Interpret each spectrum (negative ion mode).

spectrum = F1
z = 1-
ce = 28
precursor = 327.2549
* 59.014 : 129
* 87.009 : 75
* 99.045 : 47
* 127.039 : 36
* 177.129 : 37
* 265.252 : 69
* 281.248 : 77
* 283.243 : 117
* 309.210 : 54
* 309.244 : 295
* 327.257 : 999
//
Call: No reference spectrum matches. No confident formula. Precursor loses H2O to 309.244. Small ions: 99.045 C5H7O2-, 87.009 C3H3O3-, 59.014 C2H3O2-. The spectrum may be mixed. Retention 5.0 min.

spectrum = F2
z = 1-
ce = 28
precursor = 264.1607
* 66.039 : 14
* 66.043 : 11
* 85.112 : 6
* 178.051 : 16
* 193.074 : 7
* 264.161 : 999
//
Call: Best ion formula, uncertain: C15H22NO3-. Retention 5.0 min.

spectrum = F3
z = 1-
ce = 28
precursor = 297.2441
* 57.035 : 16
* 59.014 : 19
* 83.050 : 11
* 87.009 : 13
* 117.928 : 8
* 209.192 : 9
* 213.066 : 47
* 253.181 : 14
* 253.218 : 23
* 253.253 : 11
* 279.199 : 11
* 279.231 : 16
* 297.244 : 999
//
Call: The ion is C18H33O3-. Estimated probability 0.97. Retention 5.0 min.
Peaks: 57.035 = C3H5O-; 59.014 = C2H3O2-; 83.050 = C5H7O-; 87.009 = C3H3O3-; 209.192 = C14H25O-; 253.181 = C15H25O3-; 253.218 = C16H29O2-; 297.244 = C18H33O3- (precursor)

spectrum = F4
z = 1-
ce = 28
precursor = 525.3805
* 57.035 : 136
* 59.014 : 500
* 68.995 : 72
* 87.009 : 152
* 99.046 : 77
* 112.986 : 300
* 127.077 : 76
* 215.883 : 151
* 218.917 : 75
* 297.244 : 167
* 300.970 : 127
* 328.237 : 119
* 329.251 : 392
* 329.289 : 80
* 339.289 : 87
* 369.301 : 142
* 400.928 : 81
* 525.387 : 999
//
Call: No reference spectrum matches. No confident formula. Small ions: 127.077 C7H11O2-, 99.046 C5H7O2-, 87.009 C3H3O3-, 59.014 C2H3O2-, 57.035 C3H5O-. Retention 5.0 min.

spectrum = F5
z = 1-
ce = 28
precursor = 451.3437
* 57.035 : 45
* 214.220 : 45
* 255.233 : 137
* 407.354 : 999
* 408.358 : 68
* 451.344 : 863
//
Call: Best ion formula, uncertain: C27H47O5-. This scan alone may not settle the call. Estimated probability 0.76. Retention 5.0 min.
Peaks: 57.035 = C3H5O-; 255.233 = C16H31O2-; 407.354 = C26H47O3-; 451.344 = C27H47O5- (precursor)

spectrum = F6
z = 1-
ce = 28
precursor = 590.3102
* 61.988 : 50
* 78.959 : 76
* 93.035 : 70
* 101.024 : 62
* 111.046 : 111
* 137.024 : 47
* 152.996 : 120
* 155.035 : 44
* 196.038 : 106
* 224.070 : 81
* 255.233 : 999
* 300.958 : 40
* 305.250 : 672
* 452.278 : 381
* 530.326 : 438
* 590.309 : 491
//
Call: Best ion formula, uncertain: C28H49NO10P-. Retention 5.0 min.
Peaks: 78.959 = O3P-; 93.035 = C6H5O-; 101.024 = C4H5O3-; 111.046 = C6H7O2-; 137.024 = C7H5O3-; 152.996 = C3H6O5P-; 155.035 = C7H7O4-; 196.038 = C5H11NO5P-; 224.070 = C7H15NO5P-; 255.233 = C16H31O2-; 305.250 = C20H33O2-; 452.278 = C21H43NO7P-; 590.309 = C28H49NO10P- (precursor)

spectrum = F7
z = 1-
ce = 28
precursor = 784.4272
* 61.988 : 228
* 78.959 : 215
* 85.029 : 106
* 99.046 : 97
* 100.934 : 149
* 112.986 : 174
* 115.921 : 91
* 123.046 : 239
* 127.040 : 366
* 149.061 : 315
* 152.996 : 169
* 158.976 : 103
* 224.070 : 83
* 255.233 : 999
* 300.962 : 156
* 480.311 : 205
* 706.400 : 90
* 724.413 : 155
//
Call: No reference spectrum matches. No confident formula. Small ions: 127.040 C6H7O3-, 123.046 C7H7O2-, 99.046 C5H7O2-, 85.029 C4H5O2-. Retention 5.0 min.

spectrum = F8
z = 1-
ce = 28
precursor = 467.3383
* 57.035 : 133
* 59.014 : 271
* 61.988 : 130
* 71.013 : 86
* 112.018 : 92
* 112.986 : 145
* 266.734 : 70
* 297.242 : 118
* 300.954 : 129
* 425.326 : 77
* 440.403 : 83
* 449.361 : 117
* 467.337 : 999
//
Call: Best ion formula, uncertain: C27H47O6-. This scan alone may not settle the call. Retention 5.0 min.

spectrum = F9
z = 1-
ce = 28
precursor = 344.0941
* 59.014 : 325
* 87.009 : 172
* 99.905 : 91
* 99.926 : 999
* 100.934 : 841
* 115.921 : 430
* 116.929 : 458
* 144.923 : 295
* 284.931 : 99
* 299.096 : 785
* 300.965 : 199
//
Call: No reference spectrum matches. No confident formula. Small ions: 87.009 C3H3O3-, 59.014 C2H3O2-. Retention 5.0 min.

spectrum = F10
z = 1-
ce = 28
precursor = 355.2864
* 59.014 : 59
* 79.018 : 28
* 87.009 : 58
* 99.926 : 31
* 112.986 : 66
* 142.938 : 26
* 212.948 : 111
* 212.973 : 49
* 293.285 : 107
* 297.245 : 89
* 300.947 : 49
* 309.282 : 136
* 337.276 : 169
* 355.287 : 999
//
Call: Best ion formula, uncertain: C21H39O4-. May be an in-source fragment. The spectrum may be mixed. Retention 5.0 min.

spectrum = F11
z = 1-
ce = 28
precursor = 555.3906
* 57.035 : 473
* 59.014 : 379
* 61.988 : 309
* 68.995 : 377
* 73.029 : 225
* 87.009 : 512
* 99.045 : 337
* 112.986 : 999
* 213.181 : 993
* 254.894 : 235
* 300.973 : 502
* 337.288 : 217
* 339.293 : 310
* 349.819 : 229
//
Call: Best ion formula, uncertain: C31H55O8-. Another ion of the same compound would help confirm this. Much of the strong signal is not assigned to this ion. Retention 5.0 min.

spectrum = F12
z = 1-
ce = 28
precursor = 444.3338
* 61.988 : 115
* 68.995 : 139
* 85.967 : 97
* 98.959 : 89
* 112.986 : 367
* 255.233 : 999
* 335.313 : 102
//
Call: The ion is C24H46NO6-. This scan alone may not settle the call. Estimated probability 0.93. Retention 5.1 min.
Peaks: 255.233 = C16H31O2-

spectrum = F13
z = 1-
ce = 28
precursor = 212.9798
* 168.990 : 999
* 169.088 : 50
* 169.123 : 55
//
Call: Likely PFBA, O=C(O)C(F)(F)C(F)(F)C(F)(F)F or a close isomer (C4HF7O2, [M-H]-). Class: Alkyl halides. Estimated probability 0.85. Retention 5.1 min.
Peaks: 168.990 = C3F7-
Structure candidates for C4HF7O2 [M-H]-, most likely first: 0.49 PFBA, O=C(O)C(F)(F)C(F)(F)C(F)(F)F; 0.51 not listed

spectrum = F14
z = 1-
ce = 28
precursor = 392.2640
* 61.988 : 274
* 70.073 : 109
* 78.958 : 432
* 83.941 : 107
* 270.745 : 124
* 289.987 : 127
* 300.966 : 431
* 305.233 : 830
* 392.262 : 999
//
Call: Best ion formula, uncertain: C23H38NO2S-. Another ion of the same compound would help confirm this. Retention 5.1 min.

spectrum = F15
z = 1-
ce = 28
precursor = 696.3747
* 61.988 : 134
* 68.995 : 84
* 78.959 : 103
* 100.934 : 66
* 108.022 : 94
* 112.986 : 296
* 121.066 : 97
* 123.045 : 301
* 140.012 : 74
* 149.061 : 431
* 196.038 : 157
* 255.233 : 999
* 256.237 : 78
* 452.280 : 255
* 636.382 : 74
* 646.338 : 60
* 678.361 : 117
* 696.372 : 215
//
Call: Best ion formula, uncertain: C32H59NO13P-. Another ion of the same compound would help confirm this. Estimated probability 0.83. Retention 5.1 min.
Peaks: 78.959 = O3P-; 121.066 = C8H9O-; 123.045 = C7H7O2-; 140.012 = C2H7NO4P-; 149.061 = C9H9O2-; 196.038 = C5H11NO5P-; 255.233 = C16H31O2-; 452.280 = C21H43NO7P-; 646.338 = C31H53NO11P-; 678.361 = C32H57NO12P-; 696.372 = C32H59NO13P- (precursor)

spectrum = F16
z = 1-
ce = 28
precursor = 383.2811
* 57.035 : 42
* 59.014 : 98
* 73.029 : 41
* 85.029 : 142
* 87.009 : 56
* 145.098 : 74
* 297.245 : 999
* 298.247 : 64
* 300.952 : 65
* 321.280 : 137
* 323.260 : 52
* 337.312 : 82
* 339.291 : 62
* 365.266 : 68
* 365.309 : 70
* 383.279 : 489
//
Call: Best ion formula, uncertain: C22H39O5-. Estimated probability 0.73. Retention 5.1 min.
Peaks: 57.035 = C3H5O-; 59.014 = C2H3O2-; 73.029 = C3H5O2-; 85.029 = C4H5O2-; 87.009 = C3H3O3-; 297.245 = C18H33O3-; 321.280 = C21H37O2-; 323.260 = C20H35O3-; 339.291 = C21H39O3-; 383.279 = C22H39O5- (precursor)

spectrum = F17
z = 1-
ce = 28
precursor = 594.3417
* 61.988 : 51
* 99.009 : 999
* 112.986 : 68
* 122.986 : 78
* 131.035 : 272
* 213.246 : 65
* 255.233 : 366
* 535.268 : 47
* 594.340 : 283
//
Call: Likely the lipid PC 20:1;O2 (C28H54NO10P, [M-H]-). Estimated probability 0.76. Retention 5.2 min.
Peaks: 99.009 = C4H3O3-; 122.986 = C2H4O4P-; 131.035 = C5H7O4-; 255.233 = C16H31O2-; 535.268 = C25H44O10P-; 594.340 = C28H53NO10P- (precursor)

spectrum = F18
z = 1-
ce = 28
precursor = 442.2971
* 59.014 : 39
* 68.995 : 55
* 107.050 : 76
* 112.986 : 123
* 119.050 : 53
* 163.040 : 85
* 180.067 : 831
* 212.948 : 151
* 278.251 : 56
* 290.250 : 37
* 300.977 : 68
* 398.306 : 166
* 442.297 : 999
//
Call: A weak lead: FA 18:2 amide of tyrosine, C27H41NO4, [M-H]-. Estimated probability 0.67. Retention 5.2 min.
Peaks: 59.014 = C2H3O2-; 107.050 = C7H7O-; 119.050 = C8H7O-; 163.040 = C9H7O3-; 180.067 = C9H10NO3-; 290.250 = C19H32NO-; 398.306 = C26H40NO2-; 442.297 = C27H40NO4- (precursor)

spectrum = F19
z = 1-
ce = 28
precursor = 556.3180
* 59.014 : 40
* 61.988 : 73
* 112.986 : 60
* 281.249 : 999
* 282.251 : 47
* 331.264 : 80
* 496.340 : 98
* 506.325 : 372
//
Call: A weak lead: LPC 18:1, C26H52NO7P, [M+Cl]-. Estimated probability 0.55. Retention 5.2 min.
Peaks: 59.014 = C2H3O2-; 281.249 = C18H33O2-

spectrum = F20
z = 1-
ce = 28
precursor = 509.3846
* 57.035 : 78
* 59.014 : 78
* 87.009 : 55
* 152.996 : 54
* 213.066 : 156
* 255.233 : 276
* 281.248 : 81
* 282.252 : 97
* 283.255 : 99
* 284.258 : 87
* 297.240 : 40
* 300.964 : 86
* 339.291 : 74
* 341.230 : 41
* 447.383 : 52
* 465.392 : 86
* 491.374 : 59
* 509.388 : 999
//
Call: Best ion formula, uncertain: C30H53O6-. This scan alone may not settle the call. Retention 5.2 min.

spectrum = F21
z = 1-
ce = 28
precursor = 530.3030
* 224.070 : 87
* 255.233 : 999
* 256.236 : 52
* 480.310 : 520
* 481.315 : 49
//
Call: Likely the lipid LPC 16:0 (C24H50NO7P, [M+Cl]-). Estimated probability 0.85. Retention 5.2 min.
Peaks: 255.233 = C16H31O2-

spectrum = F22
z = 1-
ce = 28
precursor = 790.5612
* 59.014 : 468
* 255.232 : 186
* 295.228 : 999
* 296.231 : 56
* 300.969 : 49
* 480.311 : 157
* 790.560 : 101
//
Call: C42H81NO10P-; most likely C42H82NO10P as [M-H]-. No structure assigned. Class: Glycerophospholipids. Estimated probability 0.78. Retention 5.2 min.
Peaks: 59.014 = C2H3O2-; 295.228 = C18H31O3-; 480.311 = C23H47NO7P-; 790.560 = C42H81NO10P- (precursor)

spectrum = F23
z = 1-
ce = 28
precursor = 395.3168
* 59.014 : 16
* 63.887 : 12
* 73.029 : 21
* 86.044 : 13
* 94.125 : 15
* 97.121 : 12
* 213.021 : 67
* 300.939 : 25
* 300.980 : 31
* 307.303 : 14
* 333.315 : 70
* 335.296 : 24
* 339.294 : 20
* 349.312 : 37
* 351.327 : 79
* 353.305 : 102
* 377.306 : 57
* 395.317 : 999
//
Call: The ion is C24H43O4-. Retention 5.2 min.

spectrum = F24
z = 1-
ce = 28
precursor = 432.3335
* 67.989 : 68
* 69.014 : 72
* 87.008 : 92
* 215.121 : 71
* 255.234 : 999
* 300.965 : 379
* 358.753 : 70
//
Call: Best ion formula, uncertain: C23H46NO6-. Estimated probability 0.74. Retention 5.3 min.
Peaks: 87.008 = C3H3O3-; 255.234 = C16H31O2-

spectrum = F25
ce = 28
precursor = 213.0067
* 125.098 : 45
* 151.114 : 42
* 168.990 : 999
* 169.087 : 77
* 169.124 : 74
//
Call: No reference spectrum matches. No confident formula. The spectrum may be mixed. Retention 5.3 min.

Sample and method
Organism or sample type: Mus musculus
MS platform: Thermo Q Exactive HF hybrid Orbitrap
Preparation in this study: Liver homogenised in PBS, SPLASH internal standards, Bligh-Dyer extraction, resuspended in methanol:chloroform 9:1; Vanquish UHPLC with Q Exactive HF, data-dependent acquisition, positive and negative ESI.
This injection: medium: standard chow diet; material: liver
Study: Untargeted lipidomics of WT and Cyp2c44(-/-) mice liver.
